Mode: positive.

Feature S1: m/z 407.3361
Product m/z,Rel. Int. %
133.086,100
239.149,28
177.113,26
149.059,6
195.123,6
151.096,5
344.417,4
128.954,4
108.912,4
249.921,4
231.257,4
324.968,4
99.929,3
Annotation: Likely formula C22H46O6 ([M+H]+, ion C22H47O6+). Likely class: Organooxygen compounds. Estimated probability 0.97. RT 18.9 min.
Peaks: 151.096 C6H15O4+; 195.123 C8H19O5+; 239.149 C10H23O6+
Candidates for C22H46O6 [M+H]+, with the chance of each: Laureth-5, CCCCCCCCCCCCOCCOCCOCCOCCOCCO 0.30; CCCCCCCCC(C)CCOCCOCCOCCOCCOCCO 0.03; other 0.67

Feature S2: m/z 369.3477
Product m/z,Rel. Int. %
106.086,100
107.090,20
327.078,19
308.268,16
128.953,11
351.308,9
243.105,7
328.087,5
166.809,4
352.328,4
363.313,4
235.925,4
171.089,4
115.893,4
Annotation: Best ion formula, uncertain: C22H45N2O2+. This ion alone may not settle the call. Estimated probability 0.81. RT 19.2 min.
Peaks: 106.086 C4H12NO2+

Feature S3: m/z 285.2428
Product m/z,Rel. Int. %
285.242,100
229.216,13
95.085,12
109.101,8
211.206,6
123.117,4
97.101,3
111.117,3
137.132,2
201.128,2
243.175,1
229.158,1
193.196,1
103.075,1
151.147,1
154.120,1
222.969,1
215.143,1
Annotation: Tentatively the lipid MG 14:0 (C17H34O4, [M+H-H2O]+). Estimated probability 0.59. RT 20.4 min.
Peaks: 95.085 C7H11+; 97.101 C7H13+; 103.075 C5H11O2+; 109.101 C8H13+; 111.117 C8H15+; 123.117 C9H15+; 137.132 C10H17+; 151.147 C11H19+; 193.196 C14H25+; 211.206 C14H27O+; 229.216 C14H29O2+; 285.242 precursor

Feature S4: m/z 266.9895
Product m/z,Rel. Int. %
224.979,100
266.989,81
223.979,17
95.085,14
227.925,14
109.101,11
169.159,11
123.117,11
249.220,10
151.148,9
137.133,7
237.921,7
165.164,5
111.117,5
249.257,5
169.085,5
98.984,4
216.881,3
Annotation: Reads as inorganic or metal-containing ion. Estimated probability 0.80. RT 22.0 min.

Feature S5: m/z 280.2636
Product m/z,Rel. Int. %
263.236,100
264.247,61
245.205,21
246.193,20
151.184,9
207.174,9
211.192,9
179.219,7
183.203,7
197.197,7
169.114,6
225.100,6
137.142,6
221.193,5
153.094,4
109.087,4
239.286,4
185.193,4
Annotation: The ion is C18H34NO+. RT 21.7 min.

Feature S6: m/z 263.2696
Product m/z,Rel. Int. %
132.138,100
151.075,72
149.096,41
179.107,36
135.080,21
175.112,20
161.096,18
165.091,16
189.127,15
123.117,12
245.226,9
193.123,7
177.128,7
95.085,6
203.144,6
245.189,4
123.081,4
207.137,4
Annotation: The ion is C14H35N2O2+. This scan alone may not settle the call. RT 19.2 min.

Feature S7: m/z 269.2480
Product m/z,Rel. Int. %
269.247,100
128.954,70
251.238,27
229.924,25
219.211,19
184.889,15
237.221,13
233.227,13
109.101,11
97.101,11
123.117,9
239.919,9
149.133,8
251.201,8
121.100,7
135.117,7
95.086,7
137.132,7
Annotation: Likely formula C17H32O2 ([M+H]+, ion C17H33O2+). RT 21.6 min.

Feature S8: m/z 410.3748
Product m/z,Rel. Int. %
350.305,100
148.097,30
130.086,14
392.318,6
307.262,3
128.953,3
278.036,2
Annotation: Fragments with one fitting formula: 148.097 C6H14NO3+, 130.086 C6H12NO2+. Candidate ion formulas, none certain: C24H48N3O2+ (score 0.09, explains 49%). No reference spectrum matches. RT 21.4 min.

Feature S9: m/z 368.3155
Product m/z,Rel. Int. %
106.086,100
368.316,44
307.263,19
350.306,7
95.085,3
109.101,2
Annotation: Tentatively the lipid FA 18:2 amide of diethanolamine (C22H41NO3, [M+H]+). Estimated probability 0.55. RT 20.1 min.
Peaks: 106.086 C4H12NO2+; 307.263 C20H35O2+; 350.306 C22H40NO2+; 368.316 precursor

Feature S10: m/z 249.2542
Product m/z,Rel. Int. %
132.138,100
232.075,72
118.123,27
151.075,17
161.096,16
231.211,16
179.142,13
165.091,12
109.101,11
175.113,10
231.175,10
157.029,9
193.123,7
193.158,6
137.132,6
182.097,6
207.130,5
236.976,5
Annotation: Fragments with one fitting formula: 132.138 C7H18NO+, 118.123 C6H16NO+. No formula scored well. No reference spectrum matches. RT 20.7 min.

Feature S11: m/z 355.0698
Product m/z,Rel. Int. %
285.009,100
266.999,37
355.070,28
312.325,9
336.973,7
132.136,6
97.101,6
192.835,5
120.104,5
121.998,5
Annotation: Reads as siloxane background ion. This scan alone may not settle the call. Estimated probability 0.93. RT 21.9 min.

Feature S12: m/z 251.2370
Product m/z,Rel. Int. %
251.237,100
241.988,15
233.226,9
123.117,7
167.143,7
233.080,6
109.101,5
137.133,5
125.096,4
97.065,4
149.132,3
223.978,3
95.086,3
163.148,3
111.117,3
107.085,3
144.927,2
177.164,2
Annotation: The ion is C17H31O+. Estimated probability 0.99. RT 21.7 min.
Peaks: 95.086 C7H11+; 97.065 C6H9O+; 107.085 C8H11+; 109.101 C8H13+; 111.117 C8H15+; 123.117 C9H15+; 125.096 C8H13O+; 137.133 C10H17+; 149.132 C11H17+; 163.148 C12H19+; 167.143 C11H19O+; 177.164 C13H21+; 233.226 C17H29+; 251.237 precursor

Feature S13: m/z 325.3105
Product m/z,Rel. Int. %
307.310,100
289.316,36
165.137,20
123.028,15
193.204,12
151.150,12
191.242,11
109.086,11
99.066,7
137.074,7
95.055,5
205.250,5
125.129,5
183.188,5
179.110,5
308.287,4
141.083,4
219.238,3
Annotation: The ion is C21H41O2+. This scan alone may not settle the call. Much of the strong signal is not assigned to this ion. RT 22.5 min.

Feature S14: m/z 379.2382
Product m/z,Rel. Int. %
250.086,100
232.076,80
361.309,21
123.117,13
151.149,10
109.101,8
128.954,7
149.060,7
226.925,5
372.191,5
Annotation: Likely Octocrylene, CCCCC(CC)COC(=O)C(C#N)=C(c1ccccc1)c1ccccc1 (C24H27NO2, [M+NH4]+). Likely class: Benzene and substituted derivatives. Estimated probability 0.71. RT 20.6 min.
Peaks: 109.101 C8H13+; 123.117 C9H15+; 149.060 C9H9O2+; 151.149 C11H19+; 250.086 C16H12NO2+
Candidates for C24H27NO2 [M+NH4]+, with the chance of each: Octocrylene, CCCCC(CC)COC(=O)C(C#N)=C(c1ccccc1)c1ccccc1 0.71; octan-2-yl 2-cyano-3,3-diphenylprop-2-enoate, CCCCCCC(C)OC(=O)C(C#N)=C(c1ccccc1)c1ccccc1 0.14; octyl 2-cyano-3,3-diphenylprop-2-enoate, CCCCCCCCOC(=O)C(C#N)=C(c1ccccc1)c1ccccc1 0.03; other 0.12

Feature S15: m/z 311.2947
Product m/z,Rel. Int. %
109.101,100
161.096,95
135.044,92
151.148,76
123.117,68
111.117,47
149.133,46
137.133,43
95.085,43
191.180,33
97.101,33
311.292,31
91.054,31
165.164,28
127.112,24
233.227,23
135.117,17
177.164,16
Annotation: Likely formula C20H38O2 ([M+H]+, ion C20H39O2+). Estimated probability 0.81. RT 19.6 min.
Peaks: 91.054 C7H7+; 95.085 C7H11+; 97.101 C7H13+; 109.101 C8H13+; 111.117 C8H15+; 123.117 C9H15+; 127.112 C8H15O+; 135.117 C10H15+; 137.133 C10H17+; 149.133 C11H17+; 151.148 C11H19+; 165.164 C12H21+; 233.227 C17H29+; 311.292 precursor

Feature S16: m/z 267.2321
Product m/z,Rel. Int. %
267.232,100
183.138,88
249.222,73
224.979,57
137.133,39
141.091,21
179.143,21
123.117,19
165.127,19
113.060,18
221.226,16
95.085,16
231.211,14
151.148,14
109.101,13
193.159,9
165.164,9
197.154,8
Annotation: Likely formula C17H30O2 ([M+H]+, ion C17H31O2+). Estimated probability 0.74. RT 20.4 min.
Peaks: 95.085 C7H11+; 109.101 C8H13+; 113.060 C6H9O2+; 123.117 C9H15+; 137.133 C10H17+; 141.091 C8H13O2+; 151.148 C11H19+; 165.127 C11H17O+; 165.164 C12H21+; 179.143 C12H19O+; 183.138 C11H19O2+; 193.159 C13H21O+; 197.154 C12H21O2+; 221.226 C16H29+; 231.211 C17H27+; 249.222 C17H29O+; 267.232 precursor
Candidates for C17H30O2 [M+H]+, with the chance of each: 4-dodecyl-2-methyl-2H-furan-5-one, CCCCCCCCCCCCC1=CC(C)OC1=O 0.22; Capensifuranone, CCCC(C)CC(C)CC(C)C1OC(=O)C(C)=C1C 0.07; 2-heptyl-4-hexyl-2H-furan-5-one, CCCCCCCC1C=C(CCCCCC)C(=O)O1 0.06; other 0.65

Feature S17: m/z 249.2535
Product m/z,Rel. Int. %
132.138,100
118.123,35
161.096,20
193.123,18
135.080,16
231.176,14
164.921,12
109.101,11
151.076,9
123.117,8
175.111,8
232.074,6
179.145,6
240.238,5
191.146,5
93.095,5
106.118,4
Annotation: Fragments with one fitting formula: 132.138 C7H18NO+, 118.123 C6H16NO+. No formula scored well. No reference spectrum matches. RT 22.3 min.

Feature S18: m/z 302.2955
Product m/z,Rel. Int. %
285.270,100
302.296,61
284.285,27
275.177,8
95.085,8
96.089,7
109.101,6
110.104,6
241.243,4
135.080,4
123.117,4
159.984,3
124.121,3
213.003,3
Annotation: Neutral losses: NH3 to 285.270, H2O to 284.285. Fragments with one fitting formula: 95.085 C7H11+. No formula scored well. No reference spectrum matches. RT 23.3 min.

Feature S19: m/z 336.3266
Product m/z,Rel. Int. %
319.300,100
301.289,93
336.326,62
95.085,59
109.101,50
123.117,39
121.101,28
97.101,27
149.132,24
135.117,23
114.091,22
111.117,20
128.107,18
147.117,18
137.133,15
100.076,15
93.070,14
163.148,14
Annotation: Tentatively the lipid FA 22:2 amide (C22H41NO, [M+H]+). Estimated probability 0.80. RT 21.0 min.
Peaks: 93.070 C7H9+; 95.085 C7H11+; 97.101 C7H13+; 100.076 C5H10NO+; 109.101 C8H13+; 111.117 C8H15+; 114.091 C6H12NO+; 121.101 C9H13+; 123.117 C9H15+; 128.107 C7H14NO+; 135.117 C10H15+; 137.133 C10H17+; 147.117 C11H15+; 149.132 C11H17+; 163.148 C12H19+; 301.289 C22H37+; 319.300 C22H39O+; 336.326 precursor

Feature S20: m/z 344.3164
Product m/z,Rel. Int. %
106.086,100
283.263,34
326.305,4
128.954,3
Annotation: Likely N,N-bis(2-hydroxyethyl)hexadecanamide, CCCCCCCCCCCCCCCC(=O)N(CCO)CCO or a close isomer (C20H41NO3, [M+H]+). Likely class: Fatty Acyls. Estimated probability 0.76. RT 22.1 min.
Peaks: 106.086 C4H12NO2+; 283.263 C18H35O2+; 326.305 C20H40NO2+
Candidates for C20H41NO3 [M+H]+, with the chance of each: N,N-bis(2-hydroxyethyl)hexadecanamide, CCCCCCCCCCCCCCCC(=O)N(CCO)CCO 0.76; other 0.24

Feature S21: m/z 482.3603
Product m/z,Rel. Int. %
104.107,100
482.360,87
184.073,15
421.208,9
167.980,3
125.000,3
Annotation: Probably LPC O-16:0, C24H52NO6P, as [M+H]+. Estimated probability 0.83. RT 22.7 min.
Peaks: 104.107 C5H14NO+; 184.073 C5H15NO4P+; 482.360 precursor

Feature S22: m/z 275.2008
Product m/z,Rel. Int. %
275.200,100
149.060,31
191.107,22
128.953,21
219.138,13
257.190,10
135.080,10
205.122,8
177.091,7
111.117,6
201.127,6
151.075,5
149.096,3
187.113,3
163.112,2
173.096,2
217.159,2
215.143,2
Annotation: Likely formula C18H26O2 ([M+H]+, ion C18H27O2+). Estimated probability 0.75. RT 20.4 min.
Peaks: 111.117 C8H15+; 135.080 C9H11O+; 149.060 C9H9O2+; 149.096 C10H13O+; 151.075 C9H11O2+; 163.112 C11H15O+; 173.096 C12H13O+; 177.091 C11H13O2+; 191.107 C12H15O2+; 201.127 C14H17O+; 205.122 C13H17O2+; 215.143 C15H19O+; 217.159 C15H21O+; 219.138 C14H19O2+; 257.190 C18H25O+; 275.200 precursor

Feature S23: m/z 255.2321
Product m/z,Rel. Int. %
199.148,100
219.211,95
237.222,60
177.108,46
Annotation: The ion is C16H31O2+. Estimated probability 0.91. RT 21.6 min.
Peaks: 219.211 C16H27+; 237.222 C16H29O+
Candidates for C16H30O2 [M+H]+, with the chance of each: 5-Dodecyldihydro-2(3H)-furanone, CCCCCCCCCCCCC1CCC(=O)O1 0.26; other 0.74

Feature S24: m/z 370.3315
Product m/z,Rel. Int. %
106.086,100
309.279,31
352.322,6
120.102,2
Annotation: Probably FA 18:1 amide of diethanolamine, C22H43NO3, as [M+H]+. Estimated probability 0.73. RT 23.1 min.
Peaks: 106.086 C4H12NO2+; 309.279 C20H37O2+; 352.322 C22H42NO2+

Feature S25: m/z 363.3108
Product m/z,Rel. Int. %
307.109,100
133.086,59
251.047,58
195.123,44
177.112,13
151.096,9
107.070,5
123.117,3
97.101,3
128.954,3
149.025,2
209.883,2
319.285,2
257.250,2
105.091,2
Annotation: Best ion formula, uncertain: C20H43O5+. RT 19.0 min.

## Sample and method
Organism or sample type: Homo sapiens
Instrument: LTQ Orbitrap Velos
Preparation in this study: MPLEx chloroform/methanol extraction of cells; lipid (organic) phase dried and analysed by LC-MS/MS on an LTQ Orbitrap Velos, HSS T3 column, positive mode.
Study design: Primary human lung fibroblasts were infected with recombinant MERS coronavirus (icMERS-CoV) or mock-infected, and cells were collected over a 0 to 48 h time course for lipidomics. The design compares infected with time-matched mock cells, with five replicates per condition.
Time: 12 h
Method: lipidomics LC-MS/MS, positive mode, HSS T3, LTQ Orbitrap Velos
Material: primary lung fibroblasts
Treatment: mock infection (no virus)
Study: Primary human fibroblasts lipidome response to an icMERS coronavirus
